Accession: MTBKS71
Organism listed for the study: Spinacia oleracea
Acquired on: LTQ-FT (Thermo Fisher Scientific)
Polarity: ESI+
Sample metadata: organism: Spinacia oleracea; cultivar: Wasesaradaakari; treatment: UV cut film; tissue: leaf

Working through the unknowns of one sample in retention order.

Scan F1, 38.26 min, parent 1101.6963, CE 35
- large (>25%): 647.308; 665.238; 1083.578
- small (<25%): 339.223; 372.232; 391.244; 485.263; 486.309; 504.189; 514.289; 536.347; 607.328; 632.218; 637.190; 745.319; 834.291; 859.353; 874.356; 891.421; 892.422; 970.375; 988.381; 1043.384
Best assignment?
[M+H]+ of C60H92N8O11; a weak lead is Aureobasidin A, CCC(C)C1NC(=O)C2CCCN2C(=O)C(Cc2ccccc2)N(C)C(=O)C(Cc2ccccc2)NC(=O)C(C(C)C)N(C)C(=O)C(C(C)CC)OC(=O)C(C(C)(C)O)N(C)C(=O)C(CC(C)C)NC(=O)C(C(C)C)N(C)C1=O or something close to it. Class: Peptidomimetics. A better scan would help confirm this. Estimated probability 0.52.
Possible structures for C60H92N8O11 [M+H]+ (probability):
  Aureobasidin A, CCC(C)C1NC(=O)C2CCCN2C(=O)C(Cc2ccccc2)N(C)C(=O)C(Cc2ccccc2)NC(=O)C(C(C)C)N(C)C(=O)C(C(C)CC)OC(=O)C(C(C)(C)O)N(C)C(=O)C(CC(C)C)NC(=O)C(C(C)C)N(C)C1=O: 0.52
  CCC(C)C1OC(=O)C(C(C)(C)O)N(C)C(=O)C(CC(C)C)NC(=O)C(C(C)C)N(C)C(=O)C(CC(C)C)NC(=O)C2CCCN2C(=O)C(Cc2ccccc2)N(C)C(=O)C(Cc2ccccc2)NC(=O)C(C(C)C)N(C)C1=O: 0.09
  CCC(C)C1NC(=O)C2CCCN2C(=O)C(Cc2ccccc2)N(C)C(=O)C(Cc2ccccc2)NC(=O)C(C(C)C)N(C)C(=O)C(C(C)CC)OC(=O)C(C(O)CC)N(C)C(=O)C(CC(C)C)NC(=O)C(C(C)C)N(C)C1=O: 0.04
  CCC(C)C1N=C(O)C2CCCN2C(=O)C(C(O)c2ccccc2)N(C)C(=O)C(Cc2ccccc2)N=C(O)C(C(C)C)N(C)C(=O)C(C(C)CC)OC(=O)C(C(C)C)N(C)C(=O)C(CC(C)C)N=C(O)C(C(C)C)N(C)C1=O: 0.04
  CCC(C)C1NC(=O)C2CCCN2C(=O)C(Cc2ccccc2)N(C)C(=O)C(Cc2ccccc2)NC(=O)C(C(C)C)N(C)C(=O)C(C(C)CC)OC(=O)C(C(C)CO)N(C)C(=O)C(CC(C)C)NC(=O)C(C(C)C)N(C)C1=O: 0.03
  not listed: 0.28

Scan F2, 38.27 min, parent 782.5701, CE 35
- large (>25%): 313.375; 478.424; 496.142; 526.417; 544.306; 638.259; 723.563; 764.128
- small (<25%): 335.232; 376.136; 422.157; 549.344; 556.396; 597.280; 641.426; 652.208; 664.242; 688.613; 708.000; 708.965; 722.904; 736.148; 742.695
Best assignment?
Tentatively the lipid PC 36:4 (C44H80NO8P, [M+H]+). Some main peaks are unassigned, so the spectrum may be mixed.

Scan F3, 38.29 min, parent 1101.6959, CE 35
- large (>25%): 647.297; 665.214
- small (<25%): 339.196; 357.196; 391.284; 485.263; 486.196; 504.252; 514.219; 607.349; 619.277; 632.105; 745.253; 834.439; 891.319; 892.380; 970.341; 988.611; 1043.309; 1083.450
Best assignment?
[M+H]+ of C60H92N8O11; a weak lead is Aureobasidin A, CCC(C)C1NC(=O)C2CCCN2C(=O)C(Cc2ccccc2)N(C)C(=O)C(Cc2ccccc2)NC(=O)C(C(C)C)N(C)C(=O)C(C(C)CC)OC(=O)C(C(C)(C)O)N(C)C(=O)C(CC(C)C)NC(=O)C(C(C)C)N(C)C1=O or something close to it. A better scan would help confirm this. Estimated probability 0.52.
Possible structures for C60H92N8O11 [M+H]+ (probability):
  Aureobasidin A, CCC(C)C1NC(=O)C2CCCN2C(=O)C(Cc2ccccc2)N(C)C(=O)C(Cc2ccccc2)NC(=O)C(C(C)C)N(C)C(=O)C(C(C)CC)OC(=O)C(C(C)(C)O)N(C)C(=O)C(CC(C)C)NC(=O)C(C(C)C)N(C)C1=O: 0.52
  CCC(C)C1OC(=O)C(C(C)(C)O)N(C)C(=O)C(CC(C)C)NC(=O)C(C(C)C)N(C)C(=O)C(CC(C)C)NC(=O)C2CCCN2C(=O)C(Cc2ccccc2)N(C)C(=O)C(Cc2ccccc2)NC(=O)C(C(C)C)N(C)C1=O: 0.09
  CCC(C)C1NC(=O)C2CCCN2C(=O)C(Cc2ccccc2)N(C)C(=O)C(Cc2ccccc2)NC(=O)C(C(C)C)N(C)C(=O)C(C(C)CC)OC(=O)C(C(O)CC)N(C)C(=O)C(CC(C)C)NC(=O)C(C(C)C)N(C)C1=O: 0.04
  CCC(C)C1N=C(O)C2CCCN2C(=O)C(C(O)c2ccccc2)N(C)C(=O)C(Cc2ccccc2)N=C(O)C(C(C)C)N(C)C(=O)C(C(C)CC)OC(=O)C(C(C)C)N(C)C(=O)C(CC(C)C)N=C(O)C(C(C)C)N(C)C1=O: 0.04
  CCC(C)C1NC(=O)C2CCCN2C(=O)C(Cc2ccccc2)N(C)C(=O)C(Cc2ccccc2)NC(=O)C(C(C)C)N(C)C(=O)C(C(C)CC)OC(=O)C(C(C)CO)N(C)C(=O)C(CC(C)C)NC(=O)C(C(C)C)N(C)C1=O: 0.03
  not listed: 0.28
Assigned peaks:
  665.214 = C31H33N6O11+

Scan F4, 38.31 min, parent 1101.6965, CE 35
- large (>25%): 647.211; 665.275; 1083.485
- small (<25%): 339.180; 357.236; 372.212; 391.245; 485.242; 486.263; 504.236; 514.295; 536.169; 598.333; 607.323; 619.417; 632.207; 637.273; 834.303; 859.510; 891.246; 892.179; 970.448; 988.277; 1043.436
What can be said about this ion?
[M+H]+ of C60H92N8O11; a weak lead is Aureobasidin A, CCC(C)C1NC(=O)C2CCCN2C(=O)C(Cc2ccccc2)N(C)C(=O)C(Cc2ccccc2)NC(=O)C(C(C)C)N(C)C(=O)C(C(C)CC)OC(=O)C(C(C)(C)O)N(C)C(=O)C(CC(C)C)NC(=O)C(C(C)C)N(C)C1=O or something close to it. Class: Peptidomimetics. A better scan would help confirm this. Estimated probability 0.52.
Possible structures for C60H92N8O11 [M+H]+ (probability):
  Aureobasidin A, CCC(C)C1NC(=O)C2CCCN2C(=O)C(Cc2ccccc2)N(C)C(=O)C(Cc2ccccc2)NC(=O)C(C(C)C)N(C)C(=O)C(C(C)CC)OC(=O)C(C(C)(C)O)N(C)C(=O)C(CC(C)C)NC(=O)C(C(C)C)N(C)C1=O: 0.52
  CCC(C)C1OC(=O)C(C(C)(C)O)N(C)C(=O)C(CC(C)C)NC(=O)C(C(C)C)N(C)C(=O)C(CC(C)C)NC(=O)C2CCCN2C(=O)C(Cc2ccccc2)N(C)C(=O)C(Cc2ccccc2)NC(=O)C(C(C)C)N(C)C1=O: 0.09
  CCC(C)C1NC(=O)C2CCCN2C(=O)C(Cc2ccccc2)N(C)C(=O)C(Cc2ccccc2)NC(=O)C(C(C)C)N(C)C(=O)C(C(C)CC)OC(=O)C(C(O)CC)N(C)C(=O)C(CC(C)C)NC(=O)C(C(C)C)N(C)C1=O: 0.04
  CCC(C)C1N=C(O)C2CCCN2C(=O)C(C(O)c2ccccc2)N(C)C(=O)C(Cc2ccccc2)N=C(O)C(C(C)C)N(C)C(=O)C(C(C)CC)OC(=O)C(C(C)C)N(C)C(=O)C(CC(C)C)N=C(O)C(C(C)C)N(C)C1=O: 0.04
  CCC(C)C1NC(=O)C2CCCN2C(=O)C(Cc2ccccc2)N(C)C(=O)C(Cc2ccccc2)NC(=O)C(C(C)C)N(C)C(=O)C(C(C)CC)OC(=O)C(C(C)CO)N(C)C(=O)C(CC(C)C)NC(=O)C(C(C)C)N(C)C1=O: 0.03
  not listed: 0.28
Assigned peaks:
  647.211 = C31H31N6O10+

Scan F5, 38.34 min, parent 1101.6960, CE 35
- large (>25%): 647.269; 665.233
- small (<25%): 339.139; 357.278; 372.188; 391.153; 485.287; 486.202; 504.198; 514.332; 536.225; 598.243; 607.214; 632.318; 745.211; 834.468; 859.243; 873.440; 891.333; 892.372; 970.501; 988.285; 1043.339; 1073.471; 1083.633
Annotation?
[M+H]+ of C60H92N8O11; a weak lead is Aureobasidin A, CCC(C)C1NC(=O)C2CCCN2C(=O)C(Cc2ccccc2)N(C)C(=O)C(Cc2ccccc2)NC(=O)C(C(C)C)N(C)C(=O)C(C(C)CC)OC(=O)C(C(C)(C)O)N(C)C(=O)C(CC(C)C)NC(=O)C(C(C)C)N(C)C1=O or something close to it. A better scan would help confirm this. Estimated probability 0.52.
Possible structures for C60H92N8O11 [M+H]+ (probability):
  Aureobasidin A, CCC(C)C1NC(=O)C2CCCN2C(=O)C(Cc2ccccc2)N(C)C(=O)C(Cc2ccccc2)NC(=O)C(C(C)C)N(C)C(=O)C(C(C)CC)OC(=O)C(C(C)(C)O)N(C)C(=O)C(CC(C)C)NC(=O)C(C(C)C)N(C)C1=O: 0.52
  CCC(C)C1OC(=O)C(C(C)(C)O)N(C)C(=O)C(CC(C)C)NC(=O)C(C(C)C)N(C)C(=O)C(CC(C)C)NC(=O)C2CCCN2C(=O)C(Cc2ccccc2)N(C)C(=O)C(Cc2ccccc2)NC(=O)C(C(C)C)N(C)C1=O: 0.09
  CCC(C)C1NC(=O)C2CCCN2C(=O)C(Cc2ccccc2)N(C)C(=O)C(Cc2ccccc2)NC(=O)C(C(C)C)N(C)C(=O)C(C(C)CC)OC(=O)C(C(O)CC)N(C)C(=O)C(CC(C)C)NC(=O)C(C(C)C)N(C)C1=O: 0.04
  CCC(C)C1N=C(O)C2CCCN2C(=O)C(C(O)c2ccccc2)N(C)C(=O)C(Cc2ccccc2)N=C(O)C(C(C)C)N(C)C(=O)C(C(C)CC)OC(=O)C(C(C)C)N(C)C(=O)C(CC(C)C)N=C(O)C(C(C)C)N(C)C1=O: 0.04
  CCC(C)C1NC(=O)C2CCCN2C(=O)C(Cc2ccccc2)N(C)C(=O)C(Cc2ccccc2)NC(=O)C(C(C)C)N(C)C(=O)C(C(C)CC)OC(=O)C(C(C)CO)N(C)C(=O)C(CC(C)C)NC(=O)C(C(C)C)N(C)C1=O: 0.03
  not listed: 0.28
Assigned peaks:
  665.233 = C30H33N8O10+

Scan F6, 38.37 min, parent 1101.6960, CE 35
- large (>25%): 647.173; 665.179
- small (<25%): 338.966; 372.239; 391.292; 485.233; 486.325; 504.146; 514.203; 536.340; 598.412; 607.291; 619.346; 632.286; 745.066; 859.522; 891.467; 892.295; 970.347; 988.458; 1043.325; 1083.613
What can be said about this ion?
Tentative composition C60H93N8O11+. A better scan would help confirm this. Some main peaks are unassigned, so the spectrum may be mixed.

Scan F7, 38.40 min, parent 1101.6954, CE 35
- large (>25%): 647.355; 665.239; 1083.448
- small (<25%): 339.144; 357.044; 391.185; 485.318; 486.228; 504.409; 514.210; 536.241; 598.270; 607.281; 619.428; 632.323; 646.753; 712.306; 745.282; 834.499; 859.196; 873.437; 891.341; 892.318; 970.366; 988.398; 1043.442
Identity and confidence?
[M+H]+ of C60H92N8O11; a weak lead is Aureobasidin A, CCC(C)C1NC(=O)C2CCCN2C(=O)C(Cc2ccccc2)N(C)C(=O)C(Cc2ccccc2)NC(=O)C(C(C)C)N(C)C(=O)C(C(C)CC)OC(=O)C(C(C)(C)O)N(C)C(=O)C(CC(C)C)NC(=O)C(C(C)C)N(C)C1=O or something close to it. Class: Peptidomimetics. A better scan would help confirm this. Estimated probability 0.52.
Possible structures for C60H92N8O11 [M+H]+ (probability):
  Aureobasidin A, CCC(C)C1NC(=O)C2CCCN2C(=O)C(Cc2ccccc2)N(C)C(=O)C(Cc2ccccc2)NC(=O)C(C(C)C)N(C)C(=O)C(C(C)CC)OC(=O)C(C(C)(C)O)N(C)C(=O)C(CC(C)C)NC(=O)C(C(C)C)N(C)C1=O: 0.52
  CCC(C)C1OC(=O)C(C(C)(C)O)N(C)C(=O)C(CC(C)C)NC(=O)C(C(C)C)N(C)C(=O)C(CC(C)C)NC(=O)C2CCCN2C(=O)C(Cc2ccccc2)N(C)C(=O)C(Cc2ccccc2)NC(=O)C(C(C)C)N(C)C1=O: 0.09
  CCC(C)C1NC(=O)C2CCCN2C(=O)C(Cc2ccccc2)N(C)C(=O)C(Cc2ccccc2)NC(=O)C(C(C)C)N(C)C(=O)C(C(C)CC)OC(=O)C(C(O)CC)N(C)C(=O)C(CC(C)C)NC(=O)C(C(C)C)N(C)C1=O: 0.04
  CCC(C)C1N=C(O)C2CCCN2C(=O)C(C(O)c2ccccc2)N(C)C(=O)C(Cc2ccccc2)N=C(O)C(C(C)C)N(C)C(=O)C(C(C)CC)OC(=O)C(C(C)C)N(C)C(=O)C(CC(C)C)N=C(O)C(C(C)C)N(C)C1=O: 0.04
  CCC(C)C1NC(=O)C2CCCN2C(=O)C(Cc2ccccc2)N(C)C(=O)C(Cc2ccccc2)NC(=O)C(C(C)C)N(C)C(=O)C(C(C)CC)OC(=O)C(C(C)CO)N(C)C(=O)C(CC(C)C)NC(=O)C(C(C)C)N(C)C1=O: 0.03
  not listed: 0.28
Assigned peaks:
  665.239 = C33H37N4O11+

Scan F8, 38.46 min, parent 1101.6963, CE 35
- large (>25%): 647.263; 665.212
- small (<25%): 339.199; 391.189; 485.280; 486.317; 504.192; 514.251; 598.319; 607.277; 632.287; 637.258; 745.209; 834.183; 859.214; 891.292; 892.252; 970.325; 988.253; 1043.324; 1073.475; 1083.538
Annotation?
[M+H]+ of C60H92N8O11; a weak lead is Aureobasidin A, CCC(C)C1NC(=O)C2CCCN2C(=O)C(Cc2ccccc2)N(C)C(=O)C(Cc2ccccc2)NC(=O)C(C(C)C)N(C)C(=O)C(C(C)CC)OC(=O)C(C(C)(C)O)N(C)C(=O)C(CC(C)C)NC(=O)C(C(C)C)N(C)C1=O or something close to it. A better scan would help confirm this. Estimated probability 0.52.
Possible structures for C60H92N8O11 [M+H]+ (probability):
  Aureobasidin A, CCC(C)C1NC(=O)C2CCCN2C(=O)C(Cc2ccccc2)N(C)C(=O)C(Cc2ccccc2)NC(=O)C(C(C)C)N(C)C(=O)C(C(C)CC)OC(=O)C(C(C)(C)O)N(C)C(=O)C(CC(C)C)NC(=O)C(C(C)C)N(C)C1=O: 0.52
  CCC(C)C1OC(=O)C(C(C)(C)O)N(C)C(=O)C(CC(C)C)NC(=O)C(C(C)C)N(C)C(=O)C(CC(C)C)NC(=O)C2CCCN2C(=O)C(Cc2ccccc2)N(C)C(=O)C(Cc2ccccc2)NC(=O)C(C(C)C)N(C)C1=O: 0.09
  CCC(C)C1NC(=O)C2CCCN2C(=O)C(Cc2ccccc2)N(C)C(=O)C(Cc2ccccc2)NC(=O)C(C(C)C)N(C)C(=O)C(C(C)CC)OC(=O)C(C(O)CC)N(C)C(=O)C(CC(C)C)NC(=O)C(C(C)C)N(C)C1=O: 0.04
  CCC(C)C1N=C(O)C2CCCN2C(=O)C(C(O)c2ccccc2)N(C)C(=O)C(Cc2ccccc2)N=C(O)C(C(C)C)N(C)C(=O)C(C(C)CC)OC(=O)C(C(C)C)N(C)C(=O)C(CC(C)C)N=C(O)C(C(C)C)N(C)C1=O: 0.04
  CCC(C)C1NC(=O)C2CCCN2C(=O)C(Cc2ccccc2)N(C)C(=O)C(Cc2ccccc2)NC(=O)C(C(C)C)N(C)C(=O)C(C(C)CC)OC(=O)C(C(C)CO)N(C)C(=O)C(CC(C)C)NC(=O)C(C(C)C)N(C)C1=O: 0.03
  not listed: 0.28

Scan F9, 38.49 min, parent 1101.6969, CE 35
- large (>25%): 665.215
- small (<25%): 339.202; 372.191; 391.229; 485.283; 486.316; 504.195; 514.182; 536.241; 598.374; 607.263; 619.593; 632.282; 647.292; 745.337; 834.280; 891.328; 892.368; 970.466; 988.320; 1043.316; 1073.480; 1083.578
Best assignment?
[M+H]+ of C60H92N8O11; a weak lead is Aureobasidin A, CCC(C)C1NC(=O)C2CCCN2C(=O)C(Cc2ccccc2)N(C)C(=O)C(Cc2ccccc2)NC(=O)C(C(C)C)N(C)C(=O)C(C(C)CC)OC(=O)C(C(C)(C)O)N(C)C(=O)C(CC(C)C)NC(=O)C(C(C)C)N(C)C1=O or something close to it. A better scan would help confirm this. Estimated probability 0.52.
Possible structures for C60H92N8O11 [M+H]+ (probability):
  Aureobasidin A, CCC(C)C1NC(=O)C2CCCN2C(=O)C(Cc2ccccc2)N(C)C(=O)C(Cc2ccccc2)NC(=O)C(C(C)C)N(C)C(=O)C(C(C)CC)OC(=O)C(C(C)(C)O)N(C)C(=O)C(CC(C)C)NC(=O)C(C(C)C)N(C)C1=O: 0.52
  CCC(C)C1OC(=O)C(C(C)(C)O)N(C)C(=O)C(CC(C)C)NC(=O)C(C(C)C)N(C)C(=O)C(CC(C)C)NC(=O)C2CCCN2C(=O)C(Cc2ccccc2)N(C)C(=O)C(Cc2ccccc2)NC(=O)C(C(C)C)N(C)C1=O: 0.09
  CCC(C)C1NC(=O)C2CCCN2C(=O)C(Cc2ccccc2)N(C)C(=O)C(Cc2ccccc2)NC(=O)C(C(C)C)N(C)C(=O)C(C(C)CC)OC(=O)C(C(O)CC)N(C)C(=O)C(CC(C)C)NC(=O)C(C(C)C)N(C)C1=O: 0.04
  CCC(C)C1N=C(O)C2CCCN2C(=O)C(C(O)c2ccccc2)N(C)C(=O)C(Cc2ccccc2)N=C(O)C(C(C)C)N(C)C(=O)C(C(C)CC)OC(=O)C(C(C)C)N(C)C(=O)C(CC(C)C)N=C(O)C(C(C)C)N(C)C1=O: 0.04
  CCC(C)C1NC(=O)C2CCCN2C(=O)C(Cc2ccccc2)N(C)C(=O)C(Cc2ccccc2)NC(=O)C(C(C)C)N(C)C(=O)C(C(C)CC)OC(=O)C(C(C)CO)N(C)C(=O)C(CC(C)C)NC(=O)C(C(C)C)N(C)C1=O: 0.03
  not listed: 0.28
Assigned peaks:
  665.215 = C31H33N6O11+

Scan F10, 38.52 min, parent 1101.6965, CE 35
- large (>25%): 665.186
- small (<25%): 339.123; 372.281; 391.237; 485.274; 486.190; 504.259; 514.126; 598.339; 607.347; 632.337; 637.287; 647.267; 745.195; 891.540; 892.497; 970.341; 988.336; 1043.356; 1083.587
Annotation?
Tentative composition C60H93N8O11+. A better scan would help confirm this. Some main peaks are unassigned, so the spectrum may be mixed.

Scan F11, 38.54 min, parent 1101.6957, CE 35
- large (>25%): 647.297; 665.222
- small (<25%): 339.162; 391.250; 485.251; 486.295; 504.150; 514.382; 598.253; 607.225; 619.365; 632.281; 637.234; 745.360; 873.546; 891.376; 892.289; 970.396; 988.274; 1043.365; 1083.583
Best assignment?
[M+H]+ of C60H92N8O11; a weak lead is Aureobasidin A, CCC(C)C1NC(=O)C2CCCN2C(=O)C(Cc2ccccc2)N(C)C(=O)C(Cc2ccccc2)NC(=O)C(C(C)C)N(C)C(=O)C(C(C)CC)OC(=O)C(C(C)(C)O)N(C)C(=O)C(CC(C)C)NC(=O)C(C(C)C)N(C)C1=O or something close to it. Estimated probability 0.56.
Possible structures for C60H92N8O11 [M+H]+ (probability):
  Aureobasidin A, CCC(C)C1NC(=O)C2CCCN2C(=O)C(Cc2ccccc2)N(C)C(=O)C(Cc2ccccc2)NC(=O)C(C(C)C)N(C)C(=O)C(C(C)CC)OC(=O)C(C(C)(C)O)N(C)C(=O)C(CC(C)C)NC(=O)C(C(C)C)N(C)C1=O: 0.56
  not listed: 0.44
Assigned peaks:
  665.222 = C31H33N6O11+

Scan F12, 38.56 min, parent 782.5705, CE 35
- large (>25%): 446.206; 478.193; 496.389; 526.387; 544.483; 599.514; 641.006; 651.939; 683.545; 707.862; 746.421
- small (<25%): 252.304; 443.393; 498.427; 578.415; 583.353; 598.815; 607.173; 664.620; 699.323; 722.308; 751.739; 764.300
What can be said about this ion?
Tentatively the lipid PC 36:4 (C44H80NO8P, [M+H]+). Some main peaks are unassigned, so the spectrum may be mixed.

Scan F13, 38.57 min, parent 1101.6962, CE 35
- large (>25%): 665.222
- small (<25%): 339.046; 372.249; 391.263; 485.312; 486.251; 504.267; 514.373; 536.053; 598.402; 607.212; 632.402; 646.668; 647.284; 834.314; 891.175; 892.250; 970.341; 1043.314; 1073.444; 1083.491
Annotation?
[M+H]+ of C60H92N8O11; a weak lead is Aureobasidin A, CCC(C)C1NC(=O)C2CCCN2C(=O)C(Cc2ccccc2)N(C)C(=O)C(Cc2ccccc2)NC(=O)C(C(C)C)N(C)C(=O)C(C(C)CC)OC(=O)C(C(C)(C)O)N(C)C(=O)C(CC(C)C)NC(=O)C(C(C)C)N(C)C1=O or something close to it. Estimated probability 0.56.
Possible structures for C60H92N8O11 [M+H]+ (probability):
  Aureobasidin A, CCC(C)C1NC(=O)C2CCCN2C(=O)C(Cc2ccccc2)N(C)C(=O)C(Cc2ccccc2)NC(=O)C(C(C)C)N(C)C(=O)C(C(C)CC)OC(=O)C(C(C)(C)O)N(C)C(=O)C(CC(C)C)NC(=O)C(C(C)C)N(C)C1=O: 0.56
  not listed: 0.44
Assigned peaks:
  665.222 = C31H33N6O11+

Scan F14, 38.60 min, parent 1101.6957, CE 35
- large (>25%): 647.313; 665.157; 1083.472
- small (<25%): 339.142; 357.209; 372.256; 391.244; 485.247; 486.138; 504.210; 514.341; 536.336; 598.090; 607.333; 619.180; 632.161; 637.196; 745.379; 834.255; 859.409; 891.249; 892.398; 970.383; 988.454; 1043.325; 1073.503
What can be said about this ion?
Tentative composition C60H93N8O11+. Some main peaks are unassigned, so the spectrum may be mixed.

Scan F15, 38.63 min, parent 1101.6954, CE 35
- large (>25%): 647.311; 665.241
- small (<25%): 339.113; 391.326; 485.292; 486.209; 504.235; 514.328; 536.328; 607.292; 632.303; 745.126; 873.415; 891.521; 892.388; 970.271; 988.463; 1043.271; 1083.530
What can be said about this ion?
[M+H]+ of C60H92N8O11; a weak lead is Aureobasidin A, CCC(C)C1NC(=O)C2CCCN2C(=O)C(Cc2ccccc2)N(C)C(=O)C(Cc2ccccc2)NC(=O)C(C(C)C)N(C)C(=O)C(C(C)CC)OC(=O)C(C(C)(C)O)N(C)C(=O)C(CC(C)C)NC(=O)C(C(C)C)N(C)C1=O or something close to it. A better scan would help confirm this. Estimated probability 0.52.
Possible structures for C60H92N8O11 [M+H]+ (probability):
  Aureobasidin A, CCC(C)C1NC(=O)C2CCCN2C(=O)C(Cc2ccccc2)N(C)C(=O)C(Cc2ccccc2)NC(=O)C(C(C)C)N(C)C(=O)C(C(C)CC)OC(=O)C(C(C)(C)O)N(C)C(=O)C(CC(C)C)NC(=O)C(C(C)C)N(C)C1=O: 0.52
  CCC(C)C1OC(=O)C(C(C)(C)O)N(C)C(=O)C(CC(C)C)NC(=O)C(C(C)C)N(C)C(=O)C(CC(C)C)NC(=O)C2CCCN2C(=O)C(Cc2ccccc2)N(C)C(=O)C(Cc2ccccc2)NC(=O)C(C(C)C)N(C)C1=O: 0.09
  CCC(C)C1NC(=O)C2CCCN2C(=O)C(Cc2ccccc2)N(C)C(=O)C(Cc2ccccc2)NC(=O)C(C(C)C)N(C)C(=O)C(C(C)CC)OC(=O)C(C(O)CC)N(C)C(=O)C(CC(C)C)NC(=O)C(C(C)C)N(C)C1=O: 0.04
  CCC(C)C1N=C(O)C2CCCN2C(=O)C(C(O)c2ccccc2)N(C)C(=O)C(Cc2ccccc2)N=C(O)C(C(C)C)N(C)C(=O)C(C(C)CC)OC(=O)C(C(C)C)N(C)C(=O)C(CC(C)C)N=C(O)C(C(C)C)N(C)C1=O: 0.04
  CCC(C)C1NC(=O)C2CCCN2C(=O)C(Cc2ccccc2)N(C)C(=O)C(Cc2ccccc2)NC(=O)C(C(C)C)N(C)C(=O)C(C(C)CC)OC(=O)C(C(C)CO)N(C)C(=O)C(CC(C)C)NC(=O)C(C(C)C)N(C)C1=O: 0.03
  not listed: 0.28
Assigned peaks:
  665.241 = C33H37N4O11+
  891.521 = C48H71N6O10+

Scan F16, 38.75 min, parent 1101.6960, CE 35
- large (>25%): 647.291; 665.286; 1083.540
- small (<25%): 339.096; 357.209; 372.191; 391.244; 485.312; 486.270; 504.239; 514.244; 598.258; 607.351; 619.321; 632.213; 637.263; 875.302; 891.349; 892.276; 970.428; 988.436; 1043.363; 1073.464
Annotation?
[M+H]+ of C60H92N8O11; a weak lead is Aureobasidin A, CCC(C)C1NC(=O)C2CCCN2C(=O)C(Cc2ccccc2)N(C)C(=O)C(Cc2ccccc2)NC(=O)C(C(C)C)N(C)C(=O)C(C(C)CC)OC(=O)C(C(C)(C)O)N(C)C(=O)C(CC(C)C)NC(=O)C(C(C)C)N(C)C1=O or something close to it. Estimated probability 0.56.
Possible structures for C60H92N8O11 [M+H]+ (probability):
  Aureobasidin A, CCC(C)C1NC(=O)C2CCCN2C(=O)C(Cc2ccccc2)N(C)C(=O)C(Cc2ccccc2)NC(=O)C(C(C)C)N(C)C(=O)C(C(C)CC)OC(=O)C(C(C)(C)O)N(C)C(=O)C(CC(C)C)NC(=O)C(C(C)C)N(C)C1=O: 0.56
  not listed: 0.44
